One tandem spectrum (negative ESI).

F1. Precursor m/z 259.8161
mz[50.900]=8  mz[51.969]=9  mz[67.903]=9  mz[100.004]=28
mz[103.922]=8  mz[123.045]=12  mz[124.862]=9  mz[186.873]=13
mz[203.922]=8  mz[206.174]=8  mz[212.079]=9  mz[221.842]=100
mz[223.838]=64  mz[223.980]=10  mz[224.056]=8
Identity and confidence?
Reads as inorganic or metal-containing ion. Confidence 0.80. Observed at 371 s. Energy setting: 35.

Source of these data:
Organism or sample type: Homo sapiens
Acquired on: Thermo Orbitrap Fusion Lumos Tribrid
Sample: clinical group: leukemia, long-term responder to CD19 CAR T therapy; method: HILIC negative; treatment: CD19 CAR T cell therapy; time: day 28 after CAR T infusion; material: bone marrow serum; outcome: Long-term responders
Project: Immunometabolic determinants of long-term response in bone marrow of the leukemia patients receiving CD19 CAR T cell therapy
